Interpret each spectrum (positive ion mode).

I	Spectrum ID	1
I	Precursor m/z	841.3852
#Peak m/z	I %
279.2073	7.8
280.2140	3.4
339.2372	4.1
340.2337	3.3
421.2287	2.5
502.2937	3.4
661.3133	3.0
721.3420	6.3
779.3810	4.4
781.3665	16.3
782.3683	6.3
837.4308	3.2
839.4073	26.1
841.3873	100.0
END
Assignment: Best ion formula, uncertain: C39H62NaO18+. Another ion of the same compound would help confirm this. Retention time: 363 s.
Assigned peaks: 339.2372 = C16H35O7+ | 502.2937 = C29H42O7+• | 779.3810 = C38H60NaO15+ | 781.3665 = C39H57O16+ | 841.3873 = precursor

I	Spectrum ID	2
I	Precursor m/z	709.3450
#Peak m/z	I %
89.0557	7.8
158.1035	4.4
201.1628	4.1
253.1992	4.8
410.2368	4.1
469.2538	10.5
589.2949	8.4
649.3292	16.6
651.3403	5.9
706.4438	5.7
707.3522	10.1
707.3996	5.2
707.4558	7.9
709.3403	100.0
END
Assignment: Best ion formula, uncertain: C34H54NaO14+. This scan alone may not settle the call. Retention time: 364 s.

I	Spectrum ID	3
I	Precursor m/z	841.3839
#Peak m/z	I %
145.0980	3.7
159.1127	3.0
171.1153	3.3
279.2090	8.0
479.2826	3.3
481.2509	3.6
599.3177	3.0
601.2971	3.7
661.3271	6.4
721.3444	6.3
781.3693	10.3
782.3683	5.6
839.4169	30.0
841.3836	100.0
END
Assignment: Best ion formula, uncertain: C39H62NaO18+. Another ion of the same compound would help confirm this. Retention time: 364 s.

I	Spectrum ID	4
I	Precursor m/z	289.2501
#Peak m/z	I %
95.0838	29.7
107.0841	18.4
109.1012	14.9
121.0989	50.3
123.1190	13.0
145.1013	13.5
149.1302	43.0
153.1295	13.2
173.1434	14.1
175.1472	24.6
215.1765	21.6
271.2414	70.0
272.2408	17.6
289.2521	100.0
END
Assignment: Low-mass fragments fit 109.1012 C8H13+. Retention time: 364 s.

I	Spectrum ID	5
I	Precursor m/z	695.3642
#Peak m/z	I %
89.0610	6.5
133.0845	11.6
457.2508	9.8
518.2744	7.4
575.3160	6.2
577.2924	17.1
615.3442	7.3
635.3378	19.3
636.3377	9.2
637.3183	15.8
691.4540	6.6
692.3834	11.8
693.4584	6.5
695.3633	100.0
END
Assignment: Best ion formula, uncertain: C34H56NaO13+. This scan alone may not settle the call. Retention time: 364 s.

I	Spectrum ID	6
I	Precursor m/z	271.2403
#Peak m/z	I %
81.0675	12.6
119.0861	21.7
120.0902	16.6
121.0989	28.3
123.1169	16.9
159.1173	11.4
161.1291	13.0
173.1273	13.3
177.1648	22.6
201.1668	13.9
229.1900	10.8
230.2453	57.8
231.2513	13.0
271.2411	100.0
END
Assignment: Composition C20H31+; not identified further. This scan alone may not settle the call. Retention time: 365 s.

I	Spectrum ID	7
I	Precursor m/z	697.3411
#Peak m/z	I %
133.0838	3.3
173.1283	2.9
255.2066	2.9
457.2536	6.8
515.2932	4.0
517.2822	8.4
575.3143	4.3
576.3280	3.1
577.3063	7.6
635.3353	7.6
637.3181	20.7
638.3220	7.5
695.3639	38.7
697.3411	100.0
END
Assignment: Best ion formula, uncertain: C33H54NaO14+. This scan alone may not settle the call. Retention time: 366 s.
Assigned peaks: 457.2536 = C25H38NaO6+ | 517.2822 = C22H45O13+ | 575.3143 = C30H48NaO9+ | 635.3353 = C32H52NaO11+ | 637.3181 = C31H50NaO12+ | 697.3411 = precursor

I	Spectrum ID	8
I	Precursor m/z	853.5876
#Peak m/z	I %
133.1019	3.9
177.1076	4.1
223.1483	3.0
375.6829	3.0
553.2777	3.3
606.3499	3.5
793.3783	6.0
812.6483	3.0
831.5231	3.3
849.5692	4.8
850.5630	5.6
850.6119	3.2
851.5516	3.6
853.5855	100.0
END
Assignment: Best ion formula, uncertain: C42H86NaO15+. Another ion of the same compound would help confirm this. Retention time: 366 s.

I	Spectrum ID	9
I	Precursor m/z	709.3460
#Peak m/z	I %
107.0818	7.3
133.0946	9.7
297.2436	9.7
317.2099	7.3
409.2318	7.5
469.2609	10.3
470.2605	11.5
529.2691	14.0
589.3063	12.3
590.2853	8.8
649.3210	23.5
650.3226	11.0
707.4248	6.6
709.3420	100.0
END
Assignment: Losses from the precursor: C2H4O2 to 649.3210. Retention time: 366 s.

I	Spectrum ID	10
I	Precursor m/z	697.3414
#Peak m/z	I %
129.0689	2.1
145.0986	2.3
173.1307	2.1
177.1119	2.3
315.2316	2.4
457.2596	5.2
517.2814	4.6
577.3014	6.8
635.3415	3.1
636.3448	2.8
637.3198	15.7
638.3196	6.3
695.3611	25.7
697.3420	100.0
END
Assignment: Best ion formula, uncertain: C33H54NaO14+. This scan alone may not settle the call. Retention time: 367 s.

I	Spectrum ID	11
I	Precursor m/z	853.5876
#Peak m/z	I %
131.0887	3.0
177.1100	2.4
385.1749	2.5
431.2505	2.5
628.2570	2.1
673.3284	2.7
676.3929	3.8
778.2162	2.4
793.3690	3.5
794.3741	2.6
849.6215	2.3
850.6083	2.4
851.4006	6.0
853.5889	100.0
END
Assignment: Best ion formula, uncertain: C42H86NaO15+. Another ion of the same compound would help confirm this. Retention time: 367 s.

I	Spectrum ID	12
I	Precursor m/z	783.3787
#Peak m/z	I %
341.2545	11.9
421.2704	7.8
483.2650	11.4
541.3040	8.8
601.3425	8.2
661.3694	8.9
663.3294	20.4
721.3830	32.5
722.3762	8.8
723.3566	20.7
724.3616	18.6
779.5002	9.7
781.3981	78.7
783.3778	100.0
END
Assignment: Losses from the precursor: C2H4O2 to 723.3566. Retention time: 367 s.

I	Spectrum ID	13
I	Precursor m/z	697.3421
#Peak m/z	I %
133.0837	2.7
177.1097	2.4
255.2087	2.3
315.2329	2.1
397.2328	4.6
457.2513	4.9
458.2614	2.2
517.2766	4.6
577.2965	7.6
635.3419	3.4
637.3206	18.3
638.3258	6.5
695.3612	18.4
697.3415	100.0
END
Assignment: Best ion formula, uncertain: C33H54NaO14+. This scan alone may not settle the call. Retention time: 368 s.
Assigned peaks: 315.2329 = C21H31O2+ | 397.2328 = C23H34NaO4+ | 458.2614 = C25H39NaO6+• | 517.2766 = C27H42NaO8+ | 635.3419 = C32H52NaO11+ | 697.3415 = precursor

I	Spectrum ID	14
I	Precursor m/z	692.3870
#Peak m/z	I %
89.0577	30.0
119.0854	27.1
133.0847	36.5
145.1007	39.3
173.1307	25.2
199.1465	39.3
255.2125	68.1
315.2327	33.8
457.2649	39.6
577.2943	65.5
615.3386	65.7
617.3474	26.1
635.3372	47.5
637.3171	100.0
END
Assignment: Best ion formula, uncertain: C33H58NO14+. This scan alone may not settle the call. Retention time: 368 s.

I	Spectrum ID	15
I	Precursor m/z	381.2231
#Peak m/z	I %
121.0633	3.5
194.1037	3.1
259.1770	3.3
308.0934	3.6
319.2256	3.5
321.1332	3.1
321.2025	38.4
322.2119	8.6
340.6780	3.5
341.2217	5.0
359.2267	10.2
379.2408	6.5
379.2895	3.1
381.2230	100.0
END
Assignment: Best ion formula, uncertain: C19H34NaO6+. This scan alone may not settle the call. Retention time: 368 s.
Assigned peaks: 319.2256 = C18H32NaO3+ | 321.2025 = C17H30NaO4+ | 381.2230 = precursor

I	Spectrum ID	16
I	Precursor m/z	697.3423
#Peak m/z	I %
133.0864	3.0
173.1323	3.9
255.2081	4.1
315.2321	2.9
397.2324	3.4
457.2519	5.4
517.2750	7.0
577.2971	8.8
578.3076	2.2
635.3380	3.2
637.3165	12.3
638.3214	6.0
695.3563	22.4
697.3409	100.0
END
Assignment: Best ion formula, uncertain: C33H54NaO14+. This scan alone may not settle the call. Retention time: 368 s.
Assigned peaks: 173.1323 = C13H17+ | 315.2321 = C21H31O2+ | 397.2324 = C23H34NaO4+ | 517.2750 = C27H42NaO8+ | 635.3380 = C32H52NaO11+ | 637.3165 = C31H50NaO12+ | 697.3409 = precursor

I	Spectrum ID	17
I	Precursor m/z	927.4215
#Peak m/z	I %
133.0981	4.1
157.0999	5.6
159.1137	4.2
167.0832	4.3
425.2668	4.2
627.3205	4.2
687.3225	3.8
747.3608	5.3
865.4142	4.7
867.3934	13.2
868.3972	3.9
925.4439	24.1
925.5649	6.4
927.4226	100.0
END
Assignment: Best ion formula, uncertain: C43H68NaO20+. This scan alone may not settle the call. Retention time: 369 s.
Assigned peaks: 157.0999 = C12H13+ | 865.4142 = C42H66NaO17+ | 867.3934 = C41H64NaO18+ | 927.4226 = precursor

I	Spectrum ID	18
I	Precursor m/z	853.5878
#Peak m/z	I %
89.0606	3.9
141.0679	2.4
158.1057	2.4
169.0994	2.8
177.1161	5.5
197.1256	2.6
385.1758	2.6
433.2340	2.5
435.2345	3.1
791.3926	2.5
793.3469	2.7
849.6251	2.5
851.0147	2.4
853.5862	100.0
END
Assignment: Best ion formula, uncertain: C42H86NaO15+. Another ion of the same compound would help confirm this. Retention time: 369 s.

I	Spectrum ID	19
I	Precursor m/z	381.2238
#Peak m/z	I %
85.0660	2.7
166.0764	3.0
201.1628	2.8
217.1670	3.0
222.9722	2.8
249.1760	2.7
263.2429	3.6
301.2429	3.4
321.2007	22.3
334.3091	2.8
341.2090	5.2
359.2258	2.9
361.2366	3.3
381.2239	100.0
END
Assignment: Best ion formula, uncertain: C19H34NaO6+. This scan alone may not settle the call. Retention time: 369 s.

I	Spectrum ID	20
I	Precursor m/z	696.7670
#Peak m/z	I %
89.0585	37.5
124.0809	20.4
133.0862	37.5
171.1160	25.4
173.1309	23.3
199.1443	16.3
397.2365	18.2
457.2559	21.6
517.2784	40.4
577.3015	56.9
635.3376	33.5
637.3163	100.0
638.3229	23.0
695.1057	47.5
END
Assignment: Low-mass fragments fit 171.1160 C13H15+, 89.0585 C4H9O2+. Retention time: 370 s.

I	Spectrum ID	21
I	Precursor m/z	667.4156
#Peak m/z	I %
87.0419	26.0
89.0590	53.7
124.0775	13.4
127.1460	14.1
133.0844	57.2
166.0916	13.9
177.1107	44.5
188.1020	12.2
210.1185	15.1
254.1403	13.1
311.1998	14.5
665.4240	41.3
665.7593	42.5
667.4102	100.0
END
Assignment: Low-mass fragments fit 89.0590 C4H9O2+. Retention time: 370 s.

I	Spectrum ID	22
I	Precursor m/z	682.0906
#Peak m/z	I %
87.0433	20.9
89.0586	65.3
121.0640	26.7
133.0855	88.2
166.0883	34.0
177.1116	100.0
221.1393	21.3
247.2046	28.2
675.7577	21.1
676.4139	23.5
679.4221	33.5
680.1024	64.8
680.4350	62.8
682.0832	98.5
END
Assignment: Low-mass fragments fit 89.0586 C4H9O2+, 87.0433 C4H7O2+. Retention time: 370 s.

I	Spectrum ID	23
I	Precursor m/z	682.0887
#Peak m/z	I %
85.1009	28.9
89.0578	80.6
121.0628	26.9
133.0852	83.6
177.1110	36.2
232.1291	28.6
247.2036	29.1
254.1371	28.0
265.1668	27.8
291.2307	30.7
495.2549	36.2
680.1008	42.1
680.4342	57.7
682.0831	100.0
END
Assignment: Low-mass fragments fit 85.1009 C6H13+. Retention time: 371 s.

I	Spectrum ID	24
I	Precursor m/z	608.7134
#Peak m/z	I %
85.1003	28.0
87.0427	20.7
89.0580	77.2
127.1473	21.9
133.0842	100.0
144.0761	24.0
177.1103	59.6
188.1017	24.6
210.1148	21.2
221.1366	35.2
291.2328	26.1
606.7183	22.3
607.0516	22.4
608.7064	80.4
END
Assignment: Low-mass fragments fit 144.0761 C5H10N3O2+, 127.1473 C9H19+, 85.1003 C6H13+. Retention time: 372 s.

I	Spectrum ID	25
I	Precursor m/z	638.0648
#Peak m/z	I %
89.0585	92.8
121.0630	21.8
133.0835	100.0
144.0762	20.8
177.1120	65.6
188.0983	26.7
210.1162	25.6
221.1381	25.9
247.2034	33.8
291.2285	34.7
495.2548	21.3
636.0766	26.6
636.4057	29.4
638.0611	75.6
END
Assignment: Low-mass fragments fit 144.0762 C5H10N3O2+, 89.0585 C4H9O2+. Retention time: 372 s.

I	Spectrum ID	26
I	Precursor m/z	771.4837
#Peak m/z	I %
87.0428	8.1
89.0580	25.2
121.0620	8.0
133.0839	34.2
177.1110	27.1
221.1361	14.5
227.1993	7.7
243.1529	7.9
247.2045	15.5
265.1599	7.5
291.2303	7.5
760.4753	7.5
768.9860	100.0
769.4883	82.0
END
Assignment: Best ion formula, uncertain: C39H72NaO13+. This scan alone may not settle the call. Retention time: 374 s.

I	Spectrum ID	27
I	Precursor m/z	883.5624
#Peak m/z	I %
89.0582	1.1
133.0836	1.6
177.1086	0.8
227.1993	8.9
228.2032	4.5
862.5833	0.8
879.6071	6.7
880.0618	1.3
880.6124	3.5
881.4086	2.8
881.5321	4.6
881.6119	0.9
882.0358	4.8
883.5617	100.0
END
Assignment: Tentatively CCCCCCCCCCCC(=O)OCCOCCOCCOCCOCCOCCOCCOCCOCCOCCOCCOCCOCCOCCOCCO or a related isomer (C42H84O17, [M+Na]+). Retention time: 375 s.

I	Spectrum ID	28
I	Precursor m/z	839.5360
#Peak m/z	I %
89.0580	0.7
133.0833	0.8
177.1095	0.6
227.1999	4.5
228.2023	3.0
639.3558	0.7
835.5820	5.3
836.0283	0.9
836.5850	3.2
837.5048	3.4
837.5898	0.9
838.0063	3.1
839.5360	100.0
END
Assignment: Best ion formula, uncertain: C40H80NaO16+. Retention time: 376 s.

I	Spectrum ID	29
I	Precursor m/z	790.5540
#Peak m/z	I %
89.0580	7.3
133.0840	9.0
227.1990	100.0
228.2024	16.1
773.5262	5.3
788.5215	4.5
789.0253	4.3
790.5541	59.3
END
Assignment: [M+NH4]+ of C38H76O15; probably CCCCCCCCCCCC(=O)OCCOCCOCCOCCOCCOCCOCCOCCOCCOCCOCCOCCOCCO or a near isomer. Class: Fatty Acyls. Retention time: 376 s.
Assigned peaks: 227.1990 = C14H27O2+ | 773.5262 = C38H77O15+ | 790.5541 = precursor
Candidates for C38H76O15 [M+NH4]+, with the chance of each: 0.74 CCCCCCCCCCCC(=O)OCCOCCOCCOCCOCCOCCOCCOCCOCCOCCOCCOCCOCCO | 0.26 not listed

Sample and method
Source: Homo sapiens
Instrument: maXis impact HD
Method: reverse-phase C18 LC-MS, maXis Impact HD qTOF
Extract: 90% ethanol-water
Material: stool (fecal swab)
Project: American Gut Phase 1 - Metabolomics
